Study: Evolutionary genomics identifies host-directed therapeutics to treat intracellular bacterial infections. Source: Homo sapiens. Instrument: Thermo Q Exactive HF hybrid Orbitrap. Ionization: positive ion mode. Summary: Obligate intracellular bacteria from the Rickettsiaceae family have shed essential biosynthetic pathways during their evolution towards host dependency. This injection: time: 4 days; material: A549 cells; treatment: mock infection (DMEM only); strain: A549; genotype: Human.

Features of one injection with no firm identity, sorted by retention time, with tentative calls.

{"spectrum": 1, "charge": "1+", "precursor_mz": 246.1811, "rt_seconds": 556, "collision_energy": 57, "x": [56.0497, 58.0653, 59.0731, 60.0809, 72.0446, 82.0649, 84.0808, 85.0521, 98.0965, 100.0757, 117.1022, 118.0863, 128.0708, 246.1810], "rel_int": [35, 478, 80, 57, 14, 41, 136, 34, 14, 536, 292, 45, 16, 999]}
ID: Tentatively C[N+](C)(C)CC(=O)NCCCCC(N)C(=O)O (C11H24N3O3, [M]+). Class: Carboxylic acids and derivatives.
Annotated peaks: 246.1810 precursor | 118.0863 C5H12NO2+ | 117.1022 C5H13N2O+ | 100.0757 C5H10NO+ | 84.0808 C5H10N+ | 82.0649 C5H8N+ | 60.0809 C3H10N+ | 58.0653 C3H8N+ | 56.0497 C3H6N+
Structure candidates for C11H24N3O3 [M]+, most likely first: C[N+](C)(C)CC(=O)NCCCCC(N)C(=O)O, p=62% | C[N+](C)(C)CC(=O)NC(CCCCN)C(=O)O (in silico), p=5% | other, p=33%

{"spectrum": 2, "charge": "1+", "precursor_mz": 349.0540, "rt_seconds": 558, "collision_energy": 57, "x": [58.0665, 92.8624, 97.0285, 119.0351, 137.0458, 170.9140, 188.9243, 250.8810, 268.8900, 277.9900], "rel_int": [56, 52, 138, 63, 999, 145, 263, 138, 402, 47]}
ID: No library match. Formula: undetermined. Small ions: 137.0458 C5H5N4O+, 119.0351 C5H3N4+, 97.0285 C5H5O2+.

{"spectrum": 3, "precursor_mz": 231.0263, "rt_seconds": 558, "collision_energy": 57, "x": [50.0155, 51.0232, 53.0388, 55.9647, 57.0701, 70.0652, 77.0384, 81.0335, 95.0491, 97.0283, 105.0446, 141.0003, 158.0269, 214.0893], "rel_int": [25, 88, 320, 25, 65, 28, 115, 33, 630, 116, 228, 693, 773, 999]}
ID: Ion formula probably C8H11N2O2S2+. The spectrum may be mixed.
Annotated peaks: 158.0269 C6H8NO2S+ (loss of C2H3NS) | 141.0003 C6H5O2S+ (loss of C2H6N2S) | 105.0446 C6H5N2+ | 97.0283 C5H5O2+ | 95.0491 C6H7O+ | 77.0384 C6H5+ | 57.0701 C4H9+ | 53.0388 C4H5+ | 51.0232 C4H3+

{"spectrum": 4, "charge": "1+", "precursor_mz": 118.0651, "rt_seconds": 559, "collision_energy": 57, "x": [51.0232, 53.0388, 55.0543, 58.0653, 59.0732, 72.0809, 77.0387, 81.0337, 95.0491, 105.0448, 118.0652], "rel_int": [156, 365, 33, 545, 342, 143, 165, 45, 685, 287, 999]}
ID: Ion formula C8H8N+; adduct and structure open.

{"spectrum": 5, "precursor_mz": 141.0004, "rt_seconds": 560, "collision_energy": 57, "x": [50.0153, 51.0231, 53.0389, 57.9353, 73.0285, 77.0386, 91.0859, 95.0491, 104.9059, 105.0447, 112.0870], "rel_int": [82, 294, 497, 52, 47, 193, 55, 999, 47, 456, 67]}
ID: Ion formula C6H5O2S+; adduct and structure open. May be an in-source fragment. Some main peaks are unassigned, so the spectrum may be mixed.

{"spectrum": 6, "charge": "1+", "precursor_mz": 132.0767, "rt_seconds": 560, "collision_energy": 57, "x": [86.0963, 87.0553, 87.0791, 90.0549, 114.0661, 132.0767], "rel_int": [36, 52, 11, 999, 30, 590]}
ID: [M+H]+ of C4H9N3O2, probably Creatine, CN(CC(=O)O)C(=N)N. Class: Carboxylic acids and derivatives.
Annotated peaks: 132.0767 precursor | 90.0549 C3H8NO2+ (loss of CH2N2) | 87.0553 C3H7N2O+ (loss of CH3NO)
Structure candidates for C4H9N3O2 [M+H]+, most likely first: Creatine, CN(CC(=O)O)C(=N)N, p=86% | other, p=14%

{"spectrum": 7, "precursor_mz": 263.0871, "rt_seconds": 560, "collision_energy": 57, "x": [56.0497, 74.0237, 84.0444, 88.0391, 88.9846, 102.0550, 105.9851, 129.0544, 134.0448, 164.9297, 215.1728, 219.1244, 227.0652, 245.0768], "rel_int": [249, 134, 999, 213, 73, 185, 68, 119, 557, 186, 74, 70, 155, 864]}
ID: Tentatively NC(CCC(=O)O)C(=O)NC(CC(=O)O)C(=O)O or a related isomer (C9H14N2O7, [M+H]+). Class: Carboxylic acids and derivatives.
Annotated peaks: 245.0768 C9H13N2O6+ (loss of H2O) | 227.0652 C9H11N2O5+ (loss of 2 H2O) | 134.0448 C4H8NO4+ | 129.0544 C6H9O3+ | 102.0550 C4H8NO2+ | 88.0391 C3H6NO2+ | 84.0444 C4H6NO+ | 74.0237 C2H4NO2+ | 56.0497 C3H6N+
Structure candidates for C9H14N2O7 [M+H]+, most likely first: NC(CCC(=O)O)C(=O)NC(CC(=O)O)C(=O)O, p=70% | Glutamylaspartate, NC(CCC(=O)NC(CC(=O)O)C(=O)O)C(=O)O, p=7% | other, p=23%

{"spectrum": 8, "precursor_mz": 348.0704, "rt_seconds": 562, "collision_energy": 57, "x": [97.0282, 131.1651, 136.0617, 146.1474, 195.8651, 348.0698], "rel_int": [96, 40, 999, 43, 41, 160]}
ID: Likely formula C10H14N5O7P ([M+H]+, ion C10H15N5O7P+).
Annotated peaks: 348.0698 precursor | 136.0617 C5H6N5+ | 97.0282 C5H5O2+
Structure candidates for C10H14N5O7P [M+H]+, most likely first: adenosine 5'-monophosphate, Nc1ncnc2c1ncn2C1OC(COP(=O)(O)O)C(O)C1O, p=44% | 2'-Adenylic acid, Nc1ncnc2c1ncn2C1OC(CO)C(O)C1OP(=O)(O)O, p=11% | 3'-AMP, Nc1ncnc2c1ncn2C1OC(CO)C(OP(=O)(O)O)C1O, p=4% | N=c1ncn(C2OC(COP(=O)(O)O)C(O)C2O)c2nc[nH]c12, p=4% | Alpha-adenosine monophosphate, Nc1ncnc2ncn(C3OC(COP(=O)(O)O)C(O)C3O)c12, p=3% | other, p=34%

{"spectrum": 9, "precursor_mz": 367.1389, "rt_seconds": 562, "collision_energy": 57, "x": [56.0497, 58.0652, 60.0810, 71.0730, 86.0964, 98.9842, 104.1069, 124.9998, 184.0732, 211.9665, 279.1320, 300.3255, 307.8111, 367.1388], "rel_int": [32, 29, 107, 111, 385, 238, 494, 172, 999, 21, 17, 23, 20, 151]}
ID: Ion formula probably C10H29N2O8P2+.
Annotated peaks: 367.1388 precursor | 184.0732 C5H15NO4P+ | 124.9998 C2H6O4P+ | 104.1069 C5H14NO+ | 98.9842 H4O4P+ | 86.0964 C5H12N+ | 60.0810 C3H10N+

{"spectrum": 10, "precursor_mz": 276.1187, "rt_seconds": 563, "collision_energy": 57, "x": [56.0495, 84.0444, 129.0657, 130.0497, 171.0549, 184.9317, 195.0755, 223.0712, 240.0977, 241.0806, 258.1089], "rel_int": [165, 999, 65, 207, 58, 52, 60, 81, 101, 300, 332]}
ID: Tentatively gamma-Glutamylglutamine, NC(=O)CCC(NC(=O)CCC(N)C(=O)O)C(=O)O or a related isomer (C10H17N3O6, [M+H]+). Class: Carboxylic acids and derivatives.
Annotated peaks: 258.1089 C10H16N3O5+ (loss of H2O) | 240.0977 C10H14N3O4+ (loss of 2 H2O) | 223.0712 C10H11N2O4+ (loss of 2 H2O + NH3) | 195.0755 C9H11N2O3+ (loss of CH7NO3) | 130.0497 C5H8NO3+ | 129.0657 C5H9N2O2+ | 84.0444 C4H6NO+ | 56.0495 C3H6N+
Structure candidates for C10H17N3O6 [M+H]+, most likely first: Gln-Glu, NC(=O)CCC(N)C(=O)NC(CCC(=O)O)C(=O)O, p=7% | Glu-Gln, NC(=O)CCC(NC(=O)C(N)CCC(=O)O)C(=O)O, p=7% | gamma-Glutamylglutamine, NC(=O)CCC(NC(=O)CCC(N)C(=O)O)C(=O)O, p=6% | other, p=80%

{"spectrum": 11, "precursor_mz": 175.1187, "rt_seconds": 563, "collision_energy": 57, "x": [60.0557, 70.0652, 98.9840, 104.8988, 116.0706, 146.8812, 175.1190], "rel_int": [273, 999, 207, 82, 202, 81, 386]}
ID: [M+H]+ of C6H14N4O2, probably Arginine, NC(N)=NCCCC(N)C(=O)O. Class: Carboxylic acids and derivatives.
Annotated peaks: 175.1190 precursor | 116.0706 C5H10NO2+ from *CCCC(N)C(=O)O | 70.0652 C4H8N+
Structure candidates for C6H14N4O2 [M+H]+, most likely first: Arginine, NC(N)=NCCCC(N)C(=O)O, p=88% | other, p=12%

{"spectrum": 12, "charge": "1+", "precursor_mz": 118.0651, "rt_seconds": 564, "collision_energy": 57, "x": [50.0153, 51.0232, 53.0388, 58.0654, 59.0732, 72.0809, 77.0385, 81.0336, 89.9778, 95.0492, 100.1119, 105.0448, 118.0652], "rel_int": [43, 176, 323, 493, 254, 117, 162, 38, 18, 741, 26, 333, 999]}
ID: Ion formula C8H8N+; adduct and structure open.

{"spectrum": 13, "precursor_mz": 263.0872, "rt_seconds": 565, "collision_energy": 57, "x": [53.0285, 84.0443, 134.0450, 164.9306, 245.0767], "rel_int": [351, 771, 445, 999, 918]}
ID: Likely formula C9H14N2O7 ([M+H]+, ion C9H15N2O7+). Class: Carboxylic acids and derivatives.
Annotated peaks: 245.0767 C9H13N2O6+ (loss of H2O) | 134.0450 C4H8NO4+ | 84.0443 C4H6NO+
Structure candidates for C9H14N2O7 [M+H]+, most likely first: Glutamylaspartate, NC(CCC(=O)NC(CC(=O)O)C(=O)O)C(=O)O, p=30% | NC(CCC(=O)O)C(=O)NC(CC(=O)O)C(=O)O, p=30% | other, p=40%

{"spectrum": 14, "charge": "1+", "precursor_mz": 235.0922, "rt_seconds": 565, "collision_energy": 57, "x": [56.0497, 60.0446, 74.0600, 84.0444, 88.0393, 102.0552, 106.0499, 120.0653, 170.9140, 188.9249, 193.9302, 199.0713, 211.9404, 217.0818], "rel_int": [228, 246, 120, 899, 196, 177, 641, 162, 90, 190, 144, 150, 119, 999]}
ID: Tentatively H-glu-ser-oh, NC(CCC(=O)O)C(=O)NC(CO)C(=O)O or a related isomer (C8H14N2O6, [M+H]+). Class: Carboxylic acids and derivatives.
Annotated peaks: 217.0818 C8H13N2O5+ (loss of H2O) | 199.0713 C8H11N2O4+ (loss of 2 H2O) | 120.0653 C4H10NO3+ | 106.0499 C3H8NO3+ | 102.0552 C4H8NO2+ | 88.0393 C3H6NO2+ | 84.0444 C4H6NO+ | 74.0600 C3H8NO+ | 60.0446 C2H6NO+ | 56.0497 C3H6N+
Structure candidates for C8H14N2O6 [M+H]+, most likely first: H-glu-ser-oh, NC(CCC(=O)O)C(=O)NC(CO)C(=O)O, p=67% | NC(CCC(=O)NC(CO)C(=O)O)C(=O)O, p=3% | other, p=30%

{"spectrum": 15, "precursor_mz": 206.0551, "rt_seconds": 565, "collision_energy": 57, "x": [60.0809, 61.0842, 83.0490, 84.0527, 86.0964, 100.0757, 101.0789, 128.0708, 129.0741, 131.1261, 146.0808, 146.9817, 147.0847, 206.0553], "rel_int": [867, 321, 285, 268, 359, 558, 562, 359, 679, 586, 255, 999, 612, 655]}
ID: Ion formula C5H14NNaO4P+; adduct and structure open. A better scan would help confirm this. The spectrum may be mixed.

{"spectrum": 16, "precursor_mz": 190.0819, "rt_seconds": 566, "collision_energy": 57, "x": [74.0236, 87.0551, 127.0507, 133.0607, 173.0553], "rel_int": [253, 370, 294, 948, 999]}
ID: Tentatively Glycyl-asparagine, NCC(=O)NC(CC(N)=O)C(=O)O or a related isomer (C6H11N3O4, [M+H]+). Class: Carboxylic acids and derivatives.
Annotated peaks: 173.0553 C6H9N2O4+ (loss of NH3) | 133.0607 C4H9N2O3+ (loss of C2H3NO) | 127.0507 C5H7N2O2+ (loss of CH5NO2) | 87.0551 C3H7N2O+ | 74.0236 C2H4NO2+
Structure candidates for C6H11N3O4 [M+H]+, most likely first: Glycyl-asparagine, NCC(=O)NC(CC(N)=O)C(=O)O, p=67% | other, p=33%

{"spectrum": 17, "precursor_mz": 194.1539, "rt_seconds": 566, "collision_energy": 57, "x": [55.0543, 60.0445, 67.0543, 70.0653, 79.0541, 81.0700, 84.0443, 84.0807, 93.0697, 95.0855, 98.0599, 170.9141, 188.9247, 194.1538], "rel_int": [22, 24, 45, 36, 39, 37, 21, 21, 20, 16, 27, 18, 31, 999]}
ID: Likely formula C12H19NO ([M+H]+, ion C12H20NO+).
Annotated peaks: 194.1538 precursor | 98.0599 C5H8NO+ (loss of C7H12) | 95.0855 C7H11+ (loss of C5H9NO) | 93.0697 C7H9+ | 84.0807 C5H10N+ | 84.0443 C4H6NO+ | 81.0700 C6H9+ | 79.0541 C6H7+ | 70.0653 C4H8N+ | 67.0543 C5H7+ | 60.0445 C2H6NO+ | 55.0543 C4H7+
Structure candidates for C12H19NO [M+H]+, most likely first: 1-azatricyclo[7.3.1.05,13]tridecan-2-one, O=C1CCC2CCCC3CCCN1C32, p=15% | 4-methyl-9-azatricyclo[7.3.0.03,5]dodecan-8-one, CC1C2CCC(=O)N3CCCC3CC12, p=6% | C=CCC1CCCC(=O)N2CCCC12, p=5% | other, p=74%

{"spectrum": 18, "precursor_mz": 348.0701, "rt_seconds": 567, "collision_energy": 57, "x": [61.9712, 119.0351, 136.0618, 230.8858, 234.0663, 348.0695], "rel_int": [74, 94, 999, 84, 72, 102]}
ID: Likely formula C10H14N5O7P ([M+H]+, ion C10H15N5O7P+).
Annotated peaks: 348.0695 precursor | 136.0618 C5H6N5+ | 119.0351 C5H3N4+
Structure candidates, most likely first: 2'-Adenylic acid, Nc1ncnc2c1ncn2C1OC(CO)C(O)C1OP(=O)(O)O as [M+H]+, p=30% | adenosine 5'-monophosphate, Nc1ncnc2c1ncn2C1OC(COP(=O)(O)O)C(O)C1O as [M+H]+, p=7% | Nc1ncnc2c1ncn2C1OC(CO)C(O[P+](O)(O)O)C1O as [M]+, p=6% | 3'-AMP, Nc1ncnc2c1ncn2C1OC(CO)C(OP(=O)(O)O)C1O as [M+H]+, p=5% | Nc1ncnc2c1ncn2C1OC(CO)C(O)(P(=O)(O)O)C1O as [M+H]+, p=3% | other, p=49%

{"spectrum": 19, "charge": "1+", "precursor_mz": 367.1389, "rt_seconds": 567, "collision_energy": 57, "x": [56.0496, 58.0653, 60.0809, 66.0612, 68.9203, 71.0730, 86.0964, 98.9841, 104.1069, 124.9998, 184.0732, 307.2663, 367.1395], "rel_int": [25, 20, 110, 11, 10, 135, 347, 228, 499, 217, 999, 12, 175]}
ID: Ion formula probably C10H29N2O8P2+.
Annotated peaks: 367.1395 precursor | 184.0732 C5H15NO4P+ | 124.9998 C2H6O4P+ | 104.1069 C5H14NO+ | 98.9841 H4O4P+ | 86.0964 C5H12N+ | 60.0809 C3H10N+

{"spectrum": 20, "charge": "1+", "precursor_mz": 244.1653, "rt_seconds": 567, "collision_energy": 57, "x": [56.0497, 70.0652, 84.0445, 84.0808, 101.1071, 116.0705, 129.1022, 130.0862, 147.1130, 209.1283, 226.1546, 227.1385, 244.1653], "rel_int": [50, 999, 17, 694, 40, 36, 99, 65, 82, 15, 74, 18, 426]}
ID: Tentatively Lysylproline, NCCCCC(N)C(=O)N1CCCC1C(=O)O or a related isomer (C11H21N3O3, [M+H]+). Class: Carboxylic acids and derivatives.
Annotated peaks: 244.1653 precursor | 226.1546 C11H20N3O2+ (loss of H2O) | 147.1130 C6H15N2O2+ (loss of C5H7NO) | 130.0862 C6H12NO2+ | 129.1022 C6H13N2O+ | 84.0808 C5H10N+ | 70.0652 C4H8N+ | 56.0497 C3H6N+
Structure candidates for C11H21N3O3 [M+H]+, most likely first: Lysylproline, NCCCCC(N)C(=O)N1CCCC1C(=O)O, p=17% | prolyllysine, NCCCCC(NC(=O)C1CCCN1)C(=O)O, p=14% | other, p=69%

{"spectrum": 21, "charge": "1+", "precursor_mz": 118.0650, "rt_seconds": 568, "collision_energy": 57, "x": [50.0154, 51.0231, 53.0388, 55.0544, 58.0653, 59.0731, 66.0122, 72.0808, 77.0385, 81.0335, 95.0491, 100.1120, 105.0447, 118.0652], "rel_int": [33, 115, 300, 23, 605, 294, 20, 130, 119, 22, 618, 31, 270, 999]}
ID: Ion formula C8H8N+; adduct and structure open.

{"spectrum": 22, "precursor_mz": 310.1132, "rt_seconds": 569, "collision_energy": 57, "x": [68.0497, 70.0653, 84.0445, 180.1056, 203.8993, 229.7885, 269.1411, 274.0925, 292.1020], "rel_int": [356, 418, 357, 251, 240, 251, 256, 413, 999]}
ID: Ion formula probably C11H20NO9+.
Annotated peaks: 292.1020 C11H18NO8+ (loss of H2O) | 274.0925 C11H16NO7+ (loss of 2 H2O) | 84.0445 C4H6NO+ | 70.0653 C4H8N+ | 68.0497 C4H6N+
Structure candidates for C11H19NO9 [M+H]+, most likely first: CC(=O)NC(C(O)C(O)CO)C1OC(O)(C(=O)O)CC1O, p=22% | N-acetylneuraminate, CC(=O)NC1C(O)CC(O)(C(=O)O)OC1C(O)C(O)CO, p=10% | Aceneuramic acid, CC(=O)NC(C(O)CC(=O)C(=O)O)C(O)C(O)C(O)CO, p=7% | CC(=O)NC1C(O)CC2(OC1C(O)C(O)CO)OC2(O)O, p=5% | 7-acetyloxy-5-amino-4,6,8,9-tetrahydroxy-2-oxononanoic acid, CC(=O)OC(C(O)CO)C(O)C(N)C(O)CC(=O)C(=O)O (in silico), p=4% | other, p=52%

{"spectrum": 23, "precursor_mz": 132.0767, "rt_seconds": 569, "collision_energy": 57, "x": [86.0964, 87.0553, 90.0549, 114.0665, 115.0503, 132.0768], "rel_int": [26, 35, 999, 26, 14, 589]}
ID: [M+H]+ of C4H9N3O2, probably Creatine, CN(CC(=O)O)C(=N)N. Class: Carboxylic acids and derivatives.
Annotated peaks: 132.0768 precursor | 90.0549 C3H8NO2+ (loss of CH2N2)
Structure candidates for C4H9N3O2 [M+H]+, most likely first: Creatine, CN(CC(=O)O)C(=N)N, p=88% | other, p=12%

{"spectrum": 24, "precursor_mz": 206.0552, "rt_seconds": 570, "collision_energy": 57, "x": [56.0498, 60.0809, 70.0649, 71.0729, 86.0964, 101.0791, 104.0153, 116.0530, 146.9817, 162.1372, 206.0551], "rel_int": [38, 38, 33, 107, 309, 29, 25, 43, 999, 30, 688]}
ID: Tentatively Phosphocholine, C[N+](C)(C)CCOP(=O)([O-])O (C5H14NO4P, [M+Na]+).
Annotated peaks: 206.0551 precursor | 146.9817 C2H5NaO4P+ (loss of C3H9N) | 86.0964 C5H12N+
Structure candidates for C5H14NO4P [M+Na]+, most likely first: Phosphocholine, C[N+](C)(C)CCOP(=O)([O-])O, p=68% | other, p=32%

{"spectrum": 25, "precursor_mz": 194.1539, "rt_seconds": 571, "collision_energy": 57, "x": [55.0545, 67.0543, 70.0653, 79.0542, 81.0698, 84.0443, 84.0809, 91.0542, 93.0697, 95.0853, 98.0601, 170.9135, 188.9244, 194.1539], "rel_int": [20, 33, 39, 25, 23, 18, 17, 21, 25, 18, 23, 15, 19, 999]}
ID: Likely formula C12H19NO ([M+H]+, ion C12H20NO+).
Annotated peaks: 194.1539 precursor | 98.0601 C5H8NO+ (loss of C7H12) | 95.0853 C7H11+ (loss of C5H9NO) | 93.0697 C7H9+ | 91.0542 C7H7+ | 84.0809 C5H10N+ | 84.0443 C4H6NO+ | 81.0698 C6H9+ | 79.0542 C6H7+ | 70.0653 C4H8N+ | 67.0543 C5H7+ | 55.0545 C4H7+
Structure candidates for C12H19NO [M+H]+, most likely first: 1-azatricyclo[7.3.1.05,13]tridecan-2-one, O=C1CCC2CCCC3CCCN1C32, p=15% | 4-methyl-9-azatricyclo[7.3.0.03,5]dodecan-8-one, CC1C2CCC(=O)N3CCCC3CC12, p=6% | C=CCC1CCCC(=O)N2CCCC12, p=5% | other, p=74%

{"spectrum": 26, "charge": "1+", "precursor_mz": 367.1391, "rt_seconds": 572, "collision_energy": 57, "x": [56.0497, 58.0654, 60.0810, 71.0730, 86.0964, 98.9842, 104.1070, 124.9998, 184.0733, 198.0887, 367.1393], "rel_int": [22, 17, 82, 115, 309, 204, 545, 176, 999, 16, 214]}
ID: Ion formula probably C10H29N2O8P2+.
Annotated peaks: 367.1393 precursor | 184.0733 C5H15NO4P+ | 124.9998 C2H6O4P+ | 104.1070 C5H14NO+ | 98.9842 H4O4P+ | 86.0964 C5H12N+ | 60.0810 C3H10N+

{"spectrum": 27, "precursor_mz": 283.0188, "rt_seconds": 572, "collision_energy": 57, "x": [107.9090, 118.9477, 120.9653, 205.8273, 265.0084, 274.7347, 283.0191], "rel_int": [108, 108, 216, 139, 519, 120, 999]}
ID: Tentatively Glucose 6-phosphate, O=P(O)(O)OCC1OC(O)C(O)C(O)C1O or a related isomer (C6H13O9P, [M+Na]+).

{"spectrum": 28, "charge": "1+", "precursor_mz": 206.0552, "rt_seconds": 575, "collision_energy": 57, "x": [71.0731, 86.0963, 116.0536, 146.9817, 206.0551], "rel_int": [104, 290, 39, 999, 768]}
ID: [M+Na]+ of C5H14NO4P, probably Phosphocholine, C[N+](C)(C)CCOP(=O)([O-])O. Class: Organic phosphoric acids and derivatives.
Annotated peaks: 206.0551 precursor | 146.9817 C2H5NaO4P+ (loss of C3H9N) | 86.0963 C5H12N+
Structure candidates for C5H14NO4P [M+Na]+, most likely first: Phosphocholine, C[N+](C)(C)CCOP(=O)([O-])O, p=89% | other, p=11%

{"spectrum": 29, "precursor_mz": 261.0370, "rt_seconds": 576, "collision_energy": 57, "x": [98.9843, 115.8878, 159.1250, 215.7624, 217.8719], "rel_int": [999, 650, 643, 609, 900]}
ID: Likely formula C6H13O9P ([M+H]+, ion C6H14O9P+). Some main peaks are unassigned, so the spectrum may be mixed.
